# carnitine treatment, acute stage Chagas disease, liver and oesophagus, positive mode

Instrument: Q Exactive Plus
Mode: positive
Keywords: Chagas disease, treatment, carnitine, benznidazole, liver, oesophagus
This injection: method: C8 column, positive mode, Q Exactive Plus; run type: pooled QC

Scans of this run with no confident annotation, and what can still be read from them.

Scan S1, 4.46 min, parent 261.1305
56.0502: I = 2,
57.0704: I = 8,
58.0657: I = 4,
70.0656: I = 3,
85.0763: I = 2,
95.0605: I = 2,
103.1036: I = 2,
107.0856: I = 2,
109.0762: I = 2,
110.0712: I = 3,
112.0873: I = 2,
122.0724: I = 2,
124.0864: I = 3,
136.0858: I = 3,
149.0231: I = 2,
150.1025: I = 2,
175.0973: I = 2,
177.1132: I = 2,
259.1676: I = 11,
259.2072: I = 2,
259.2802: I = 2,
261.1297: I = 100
Small ions: 150.1025 C8H12N3+, 124.0864 C6H10N3+, 110.0712 C5H8N3+, 109.0762 C6H9N2+, 107.0856 C8H11+, 95.0605 C5H7N2+, 85.0763 C4H9N2+, 58.0657 C3H8N+, 57.0704 C4H9+, 56.0502 C3H6N+. Often a marker: 110.0712 (histidine immonium); isomers are possible.

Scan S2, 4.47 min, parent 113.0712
54.0346: I = 15 C3H4N+ (C2H5NO lost),
56.0502: I = 4,
58.0658: I = 5 C3H8N+ (C2HNO lost),
60.0450: I = 3,
68.0500: I = 8 C4H6N+ (CH3NO lost),
69.0453: I = 2,
69.0705: I = 4,
70.0293: I = 10 C3H4NO+ (C2H5N lost),
70.0657: I = 26 C4H8N+ (HNCO lost),
71.0608: I = 6 C3H7N2+ (C2H2O lost),
72.0813: I = 3,
79.0548: I = 5,
83.0608: I = 100 C4H7N2+ (CH2O lost),
84.0642: I = 4,
85.0764: I = 6 C4H9N2+ (CO lost),
86.0605: I = 4 C4H8NO+ (HCN lost),
89.0023: I = 2,
95.0608: I = 9 C5H7N2+ (H2O lost),
96.0083: I = 7,
96.0811: I = 7,
111.0918: I = 28,
113.0710: I = 9 C5H9N2O+ (precursor)
Likely formula C5H8N2O ([M+H]+, ion C5H9N2O+).

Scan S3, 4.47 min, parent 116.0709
55.0549: I = 7 C4H7+ (CH3NO2 lost),
56.0501: I = 2,
58.0658: I = 3,
59.0372: I = 1,
60.0451: I = 2,
68.0500: I = 2,
69.0704: I = 3,
69.9531: I = 2,
70.0657: I = 100 C4H8N+ (CH2O2 lost),
71.0690: I = 4,
72.0451: I = 2,
72.0813: I = 72 C4H10N+ (CO2 lost),
73.0765: I = 2,
75.0557: I = 2,
79.0547: I = 3,
96.0812: I = 2,
97.0763: I = 1,
114.0549: I = 1,
114.0663: I = 1,
114.0914: I = 28,
116.0707: I = 22 C5H10NO2+ (precursor)
[M+H]+ of C5H9NO2; best candidate, uncertain: Proline, O=C(O)C1CCCN1. Class: Carboxylic acids and derivatives.
Candidates for C5H9NO2 [M+H]+, with the chance of each: Proline, O=C(O)C1CCCN1, p=0.67 | 2-imino-3-methylbutanoic acid, CC(C)C(=N)C(=O)O, p=0.04 | 2-(prop-1-enylamino)acetic acid, CC=CNCC(=O)O, p=0.03 | something else, p=0.26

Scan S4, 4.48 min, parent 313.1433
57.0707: I = 10 C4H9+,
67.0549: I = 5 C5H7+,
73.0288: I = 29 C3H5O2+,
81.0701: I = 4,
89.0600: I = 10,
90.9771: I = 14,
91.0546: I = 100 C7H7+,
92.0576: I = 4,
95.0859: I = 4,
109.1014: I = 2,
110.0716: I = 4,
121.9661: I = 4,
148.0862: I = 3,
149.0232: I = 33 C8H5O3+,
158.9641: I = 5,
180.1458: I = 3,
239.1492: I = 14,
268.0955: I = 14,
301.9489: I = 3,
311.1361: I = 5
Likely Benzyl butyl phthalate, CCCCOC(=O)c1ccccc1C(=O)OCc1ccccc1 or a close isomer (C19H20O4, [M+H]+). Class: Benzene and substituted derivatives.
Candidates for C19H20O4 [M+H]+, with the chance of each: Benzyl butyl phthalate, CCCCOC(=O)c1ccccc1C(=O)OCc1ccccc1, p=0.71 | something else, p=0.29

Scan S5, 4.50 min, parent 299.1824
55.0550: I = 2 C4H7+,
57.0705: I = 5 C4H9+,
67.0548: I = 3 C5H7+,
69.0704: I = 3 C5H9+,
81.0704: I = 5 C6H9+,
85.1017: I = 2 C6H13+,
87.0445: I = 10 C4H7O2+,
89.0600: I = 10 C4H9O2+,
95.0859: I = 10 C7H11+,
100.0759: I = 4,
107.0855: I = 4 C8H11+,
110.0714: I = 3,
162.0130: I = 2,
162.0506: I = 4,
184.8886: I = 11,
256.1291: I = 2,
256.2627: I = 6,
282.2776: I = 4,
283.1755: I = 3,
299.1820: I = 100 C14H28NaO5+ (precursor)
Ion formula probably C14H28NaO5+.
Candidates for C14H28O5 [M+Na]+, with the chance of each: 2,3,14-trihydroxytetradecanoic acid, O=C(O)C(O)C(O)CCCCCCCCCCCO, p=0.23 | 1,2,3,4,5-pentaoxacyclononadecane, C1CCCCCCCOOOOOCCCCCC1, p=0.03 | something else, p=0.74

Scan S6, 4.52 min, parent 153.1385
56.0502: I = 4 C3H6N+ (C6H11N lost),
68.0500: I = 8 C4H6N+ (C5H11N lost),
69.0453: I = 5 C3H5N2+ (C6H12 lost),
70.0657: I = 18 C4H8N+ (C5H9N lost),
71.0608: I = 6 C3H7N2+ (C6H10 lost),
72.0813: I = 7 C4H10N+ (C5H7N lost),
83.0607: I = 8 C4H7N2+ (C5H10 lost),
85.0765: I = 8 C4H9N2+ (C5H8 lost),
88.0045: I = 6,
95.0606: I = 13 C5H7N2+ (C4H10 lost),
97.0763: I = 8 C5H9N2+ (C4H8 lost),
109.0762: I = 9 C6H9N2+ (C3H8 lost),
110.0714: I = 28,
111.0202: I = 6,
111.0803: I = 8,
111.0917: I = 24 C6H11N2+ (C3H6 lost),
112.0872: I = 38,
113.0345: I = 6,
114.1027: I = 5,
124.0868: I = 6,
136.0867: I = 11,
153.1384: I = 100 C9H17N2+ (precursor)
Ion formula C9H17N2+; adduct and structure open.

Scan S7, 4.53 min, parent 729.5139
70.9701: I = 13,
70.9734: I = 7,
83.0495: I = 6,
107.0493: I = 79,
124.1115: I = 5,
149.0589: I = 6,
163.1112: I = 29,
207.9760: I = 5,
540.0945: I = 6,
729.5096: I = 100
Small ions: 124.1115 C8H14N+, 107.0493 C7H7O+, 83.0495 C5H7O+.

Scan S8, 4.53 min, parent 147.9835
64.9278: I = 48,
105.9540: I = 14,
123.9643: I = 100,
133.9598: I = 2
Likely inorganic or metal-containing ion.
